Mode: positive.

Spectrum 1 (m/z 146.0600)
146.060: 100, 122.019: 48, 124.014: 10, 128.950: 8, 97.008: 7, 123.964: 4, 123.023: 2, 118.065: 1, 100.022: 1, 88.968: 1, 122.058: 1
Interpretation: Composition C9H8NO+; not identified further. Possibly formed in the source. Eluted at 148 s.

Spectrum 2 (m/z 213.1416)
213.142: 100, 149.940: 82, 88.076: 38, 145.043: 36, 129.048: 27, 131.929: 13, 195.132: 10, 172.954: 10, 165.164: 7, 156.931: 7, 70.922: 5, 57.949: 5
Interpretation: Losses from the precursor: H2O to 195.132. No formula scored well. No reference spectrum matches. Eluted at 175 s.

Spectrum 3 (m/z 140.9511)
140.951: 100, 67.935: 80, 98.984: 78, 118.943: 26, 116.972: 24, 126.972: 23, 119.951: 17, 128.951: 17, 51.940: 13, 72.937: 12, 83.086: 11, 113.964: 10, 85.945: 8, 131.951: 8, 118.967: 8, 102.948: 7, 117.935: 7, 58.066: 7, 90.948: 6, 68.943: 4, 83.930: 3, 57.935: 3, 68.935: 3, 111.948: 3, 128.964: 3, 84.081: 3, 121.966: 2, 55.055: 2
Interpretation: Likely inorganic or metal-containing ion. Eluted at 50 s.

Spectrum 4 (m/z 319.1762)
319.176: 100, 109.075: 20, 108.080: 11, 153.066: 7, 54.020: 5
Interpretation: Fragment formulas: 109.075 C6H9N2+, 108.080 C7H10N+. Ion formula probably C16H23N4O3+. Eluted at 121 s.

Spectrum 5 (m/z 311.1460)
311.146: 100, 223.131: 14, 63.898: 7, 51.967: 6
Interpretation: Ion formula probably C14H24NaO6+. Eluted at 260 s.

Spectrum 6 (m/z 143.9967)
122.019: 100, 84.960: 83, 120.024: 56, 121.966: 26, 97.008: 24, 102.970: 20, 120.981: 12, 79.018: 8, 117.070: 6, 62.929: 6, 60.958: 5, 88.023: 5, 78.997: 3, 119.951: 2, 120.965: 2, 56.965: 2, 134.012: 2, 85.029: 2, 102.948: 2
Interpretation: No formula scored well. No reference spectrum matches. Eluted at 244 s.

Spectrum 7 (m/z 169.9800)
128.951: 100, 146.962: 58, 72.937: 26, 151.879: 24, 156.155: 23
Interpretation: Likely inorganic or metal-containing ion. Eluted at 590 s.

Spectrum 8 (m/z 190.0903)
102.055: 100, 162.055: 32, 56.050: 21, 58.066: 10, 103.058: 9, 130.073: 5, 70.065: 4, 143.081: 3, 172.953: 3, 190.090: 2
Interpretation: [M+H]+ of C7H12N2O4; best candidate, uncertain: 2-[3-(carboxymethyl)imidazolidin-1-yl]acetic acid, O=C(O)CN1CCN(CC(=O)O)C1. Class: Carboxylic acids and derivatives. The selected precursor is its M+1 isotope peak. Eluted at 97 s.

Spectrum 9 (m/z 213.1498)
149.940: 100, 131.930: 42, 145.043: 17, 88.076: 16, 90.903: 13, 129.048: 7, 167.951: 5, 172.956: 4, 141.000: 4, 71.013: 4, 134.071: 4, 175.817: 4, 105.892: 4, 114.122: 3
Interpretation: Likely inorganic or metal-containing ion. Eluted at 246 s.

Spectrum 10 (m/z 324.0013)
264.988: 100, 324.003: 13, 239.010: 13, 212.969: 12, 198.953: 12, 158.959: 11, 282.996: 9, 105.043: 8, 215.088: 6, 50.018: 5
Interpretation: Candidate ion formulas, none certain: C9H10NO10S+, score 0.25. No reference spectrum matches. Eluted at 229 s.

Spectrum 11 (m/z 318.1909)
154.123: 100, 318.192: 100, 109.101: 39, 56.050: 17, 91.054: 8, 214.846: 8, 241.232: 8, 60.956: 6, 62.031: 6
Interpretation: Candidate ion formulas, none certain: C15H28NO6+, score 0.81. If right, neutral C15H27NO6, [M+H]+. If C15H28NO6+: fragment formulas: 154.123 C9H16NO+, 109.101 C8H13+, 91.054 C7H7+, 56.050 C3H6N+. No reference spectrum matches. Eluted at 153 s.

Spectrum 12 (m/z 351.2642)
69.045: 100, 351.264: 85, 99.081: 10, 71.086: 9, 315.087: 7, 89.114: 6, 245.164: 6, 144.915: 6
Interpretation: Assigned ions: 99.081 C6H11O+, 71.086 C5H11+, 69.045 C3H5N2+. Ion formula probably C20H35N2O3+. Eluted at 290 s.

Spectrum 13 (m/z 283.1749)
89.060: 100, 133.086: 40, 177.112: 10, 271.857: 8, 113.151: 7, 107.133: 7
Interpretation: Assigned ions: 177.112 C8H17O4+, 133.086 C6H13O3+, 89.060 C4H9O2+. Likely Hexaethylene glycol, OCCOCCOCCOCCOCCOCCO (C12H26O7, [M+H]+). Class: Organooxygen compounds. Eluted at 100 s.
Possible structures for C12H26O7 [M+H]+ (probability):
Hexaethylene glycol, OCCOCCOCCOCCOCCOCCO 82%
something else 18%

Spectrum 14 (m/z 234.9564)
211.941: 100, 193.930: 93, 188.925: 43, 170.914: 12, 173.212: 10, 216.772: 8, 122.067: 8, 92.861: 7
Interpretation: Likely inorganic or metal-containing ion. Eluted at 312 s.

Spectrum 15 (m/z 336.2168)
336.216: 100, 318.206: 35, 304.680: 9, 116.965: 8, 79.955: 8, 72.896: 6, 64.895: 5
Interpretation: Losses from the precursor: H2O to 318.206. Ion formula probably C19H30NO4+. Eluted at 201 s.

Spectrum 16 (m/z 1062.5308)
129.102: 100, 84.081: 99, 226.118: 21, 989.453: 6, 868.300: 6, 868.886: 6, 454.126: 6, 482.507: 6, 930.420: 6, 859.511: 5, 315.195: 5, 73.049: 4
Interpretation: No formula scored well. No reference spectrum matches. Eluted at 173 s.

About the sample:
Organism: Rattus norvegicus
Acquired on: Q Exactive
Preparation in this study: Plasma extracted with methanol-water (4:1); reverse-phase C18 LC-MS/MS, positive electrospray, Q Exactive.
Material: blood plasma
Latitude and longitude as deposited: 40.10 N, 102.50 W
Strain: Sprague-Dawley
Light cycle: normal light-dark
Method: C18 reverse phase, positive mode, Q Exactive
Time: day 60
Treatment: prebiotic diet
Extract: methanol-water (4:1)
Data set: ONR Primary - Rat - plasma
Repository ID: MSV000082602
